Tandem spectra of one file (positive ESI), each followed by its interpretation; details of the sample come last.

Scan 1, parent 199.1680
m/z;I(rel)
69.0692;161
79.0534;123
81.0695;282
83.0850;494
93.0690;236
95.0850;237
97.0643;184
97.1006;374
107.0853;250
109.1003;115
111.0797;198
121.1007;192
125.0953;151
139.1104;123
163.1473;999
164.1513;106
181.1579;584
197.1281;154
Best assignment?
Likely 5-Dodecanolide, CCCCCCCC1CCCC(=O)O1 (C12H22O2, [M+H]+). Class: Lactones. Estimated probability 0.71. It comes off at 11.6 min.
Peak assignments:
  181.1579: C12H21O+ loss of H2O
  163.1473: C12H19+ loss of 2 H2O
  139.1104: C9H15O+ loss of C3H8O
  125.0953: C8H13O+ loss of C4H10O
  121.1007: C9H13+ loss of C3H10O2
  111.0797: C7H11O+ loss of C5H12O
  109.1003: C8H13+ loss of C4H10O2
  107.0853: C8H11+ loss of C4H12O2
  97.1006: C7H13+ loss of C5H10O2
  97.0643: C6H9O+ loss of C6H14O
  95.0850: C7H11+ loss of C5H12O2
  93.0690: C7H9+ loss of C5H14O2
  83.0850: C6H11+ loss of C6H12O2
  81.0695: C6H9+ loss of C6H14O2
  79.0534: C6H7+ loss of C6H16O2
  69.0692: C5H9+ loss of C7H14O2
Chance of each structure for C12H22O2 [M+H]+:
  0.71 5-Dodecanolide, CCCCCCCC1CCCC(=O)O1
  0.05 gamma-Dodecalactone, CCCCCCCCC1CCC(=O)O1
  0.05 7-Hexyloxepan-2-one, CCCCCCC1CCCCC(=O)O1
  0.19 not listed

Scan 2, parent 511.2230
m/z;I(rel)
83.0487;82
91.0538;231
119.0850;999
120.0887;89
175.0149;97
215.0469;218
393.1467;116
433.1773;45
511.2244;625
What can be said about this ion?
Tentative composition C29H36O6P+. Estimated probability 0.78. It comes off at 11.6 min.
Peak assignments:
  511.2244: precursor
  433.1773: C23H30O6P+ loss of C6H6
  215.0469: C9H12O4P+
  175.0149: C6H8O4P+
  119.0850: C9H11+
  91.0538: C7H7+
  83.0487: C5H7O+
Chance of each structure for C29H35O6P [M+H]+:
  0.10 CC(C)(c1ccccc1)c1ccc(OP2(=O)OCC(CO)(CO)CO2)c(C(C)(C)c2ccccc2)c1 (in silico)
  0.90 not listed

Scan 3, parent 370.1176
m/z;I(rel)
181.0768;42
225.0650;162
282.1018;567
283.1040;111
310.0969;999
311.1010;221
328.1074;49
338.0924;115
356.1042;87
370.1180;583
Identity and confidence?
Tentatively COC(=O)c1cc2c([nH]c3ccccc32)c(C(=O)c2c[nH]c3ccccc23)n1 or a related isomer (C22H15N3O3, [M+H]+). Estimated probability 0.51. It comes off at 11.8 min.
Peak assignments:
  370.1180: precursor
  338.0924: C21H12N3O2+ loss of CH4O
  328.1074: C20H14N3O2+ loss of C2H2O
  310.0969: C20H12N3O+ loss of C2H4O2
  282.1018: C19H12N3+ loss of C3H4O3
  225.0650: C13H9N2O2+ loss of C9H7NO
Chance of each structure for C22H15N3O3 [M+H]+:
  0.41 COC(=O)c1cc2c([nH]c3ccccc32)c(C(=O)c2c[nH]c3ccccc23)n1
  0.06 COC(=O)c1cc2c([nH]c3ccccc32)c(=O)c(-c2c[nH]c3ccccc23)n1 (in silico)
  0.53 not listed

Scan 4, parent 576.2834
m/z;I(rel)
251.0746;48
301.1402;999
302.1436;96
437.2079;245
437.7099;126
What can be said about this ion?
Tentative formulas, best first: C27H48NO8P2+ (score 0.09, explains 84%). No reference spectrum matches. It comes off at 12.6 min.

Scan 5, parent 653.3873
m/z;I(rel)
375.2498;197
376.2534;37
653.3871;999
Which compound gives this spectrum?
Tentative composition C32H59O13+. The selected precursor is its M+2 isotope peak. It comes off at 12.8 min.

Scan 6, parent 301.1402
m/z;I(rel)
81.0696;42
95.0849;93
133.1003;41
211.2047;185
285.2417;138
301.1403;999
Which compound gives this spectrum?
Tentative composition C16H22NaO4+. A better scan would help confirm this. It comes off at 13.0 min.

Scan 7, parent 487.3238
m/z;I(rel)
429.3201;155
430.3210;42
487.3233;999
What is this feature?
[M+Na]+ of C24H48O8; probably 3,6,9,12,15,18-Hexaoxatriacontanoic acid, CCCCCCCCCCCCOCCOCCOCCOCCOCCOCC(=O)O or a near isomer. Estimated probability 0.75. It comes off at 13.3 min.
Peak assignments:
  487.3233: precursor
  429.3201: C24H45O6+ loss of H3NaO2
Chance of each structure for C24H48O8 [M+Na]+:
  0.75 3,6,9,12,15,18-Hexaoxatriacontanoic acid, CCCCCCCCCCCCOCCOCCOCCOCCOCCOCC(=O)O
  0.25 not listed

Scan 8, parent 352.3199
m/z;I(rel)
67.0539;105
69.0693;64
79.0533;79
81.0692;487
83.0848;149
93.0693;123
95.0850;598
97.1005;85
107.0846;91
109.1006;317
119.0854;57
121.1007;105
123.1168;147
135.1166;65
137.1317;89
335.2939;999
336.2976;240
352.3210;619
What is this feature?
A weak lead: FA 22:3, C22H38O2, [M+NH4]+. Estimated probability 0.54. It comes off at 14.3 min.
Peak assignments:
  352.3210: precursor
  335.2939: C22H39O2+ loss of NH3
  137.1317: C10H17+
  135.1166: C10H15+
  123.1168: C9H15+
  121.1007: C9H13+
  119.0854: C9H11+
  109.1006: C8H13+
  107.0846: C8H11+
  97.1005: C7H13+
  95.0850: C7H11+
  93.0693: C7H9+
  83.0848: C6H11+
  81.0692: C6H9+
  79.0533: C6H7+
  69.0693: C5H9+
  67.0539: C5H7+

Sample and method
Sample origin: Burkholderia
MS platform: impact
Preparation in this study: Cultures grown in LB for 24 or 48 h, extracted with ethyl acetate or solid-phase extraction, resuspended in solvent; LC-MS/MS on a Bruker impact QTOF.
Strain: Burkholderia cenocepacia C5424
Extract: ethyl acetate
Time: 48 h
Medium: LB
Title: Burkholderia trimethoprim LB
Repository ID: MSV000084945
